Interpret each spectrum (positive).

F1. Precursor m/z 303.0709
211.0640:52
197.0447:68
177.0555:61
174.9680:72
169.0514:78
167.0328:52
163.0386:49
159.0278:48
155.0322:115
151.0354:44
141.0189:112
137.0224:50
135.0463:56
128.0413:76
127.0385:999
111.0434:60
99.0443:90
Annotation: Ion formula probably C12H15O9+. (p = 0.67). Elutes at 28 s.
Assigned peaks: 99.0443 = C5H7O2+ | 111.0434 = C6H7O2+ loss of C6H8O7 | 127.0385 = C6H7O3+ loss of C6H8O6 | 137.0224 = C7H5O3+ loss of C5H10O6 | 141.0189 = C6H5O4+ loss of C6H10O5 | 159.0278 = C6H7O5+ loss of C6H8O4 | 163.0386 = C9H7O3+ loss of C3H8O6 | 167.0328 = C8H7O4+ loss of C4H8O5 | 177.0555 = C10H9O3+ loss of C2H6O6 | 197.0447 = C9H9O5+ loss of C3H6O4
Structure candidates for C12H14O9 [M+H]+, most likely first: 20% O=C(O)C1OC(Oc2cc(O)cc(O)c2)C(O)C(O)C1O | 80% none of these

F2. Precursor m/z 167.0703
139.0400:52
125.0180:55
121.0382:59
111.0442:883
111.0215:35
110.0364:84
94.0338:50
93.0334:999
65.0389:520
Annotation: Likely 3-Ethoxy-4-hydroxybenzaldehyde, CCOc1cc(C=O)ccc1O (C9H10O3, [M+H]+). Likely class: Organooxygen compounds. (p = 0.81). Elutes at 232 s.
Assigned peaks: 65.0389 = C5H5+ loss of C4H6O3 | 93.0334 = C6H5O+ loss of C3H6O2 | 111.0442 = C6H7O2+ loss of C3H4O | 139.0400 = C7H7O3+ loss of C2H4
Structure candidates for C9H10O3 [M+H]+, most likely first: 81% 3-Ethoxy-4-hydroxybenzaldehyde, CCOc1cc(C=O)ccc1O | 19% none of these

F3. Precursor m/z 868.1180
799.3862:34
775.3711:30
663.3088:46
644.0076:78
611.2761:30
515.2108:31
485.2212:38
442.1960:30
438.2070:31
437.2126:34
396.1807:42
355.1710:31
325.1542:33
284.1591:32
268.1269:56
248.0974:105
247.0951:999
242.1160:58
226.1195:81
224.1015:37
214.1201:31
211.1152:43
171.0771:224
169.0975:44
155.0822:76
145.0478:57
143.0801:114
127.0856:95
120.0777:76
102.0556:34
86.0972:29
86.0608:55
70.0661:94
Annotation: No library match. No formula scored well. Low-mass fragments fit 86.0608 C4H8NO+, 70.0661 C4H8N+. Elutes at 253 s.

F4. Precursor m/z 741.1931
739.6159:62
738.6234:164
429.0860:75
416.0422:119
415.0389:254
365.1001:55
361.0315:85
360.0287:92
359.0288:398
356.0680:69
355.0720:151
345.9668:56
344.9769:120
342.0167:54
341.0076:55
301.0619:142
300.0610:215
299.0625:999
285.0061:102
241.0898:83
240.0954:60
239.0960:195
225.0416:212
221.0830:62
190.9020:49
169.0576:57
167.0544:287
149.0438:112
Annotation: Likely siloxane background ion. (p = 0.95). Elutes at 631 s.

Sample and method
Source given for the study: food metagenome
Instrument: maXis
Sample: extract: ethanol-water (19:1); material: Candy_NFS; method: C18 reverse phase UHPLC, ESI positive, Bruker maXis impact HD; food category: food_source_plant; setting: solid material, frozen
Data set: GFOP - Food - Beverage - Data set 1
Tags: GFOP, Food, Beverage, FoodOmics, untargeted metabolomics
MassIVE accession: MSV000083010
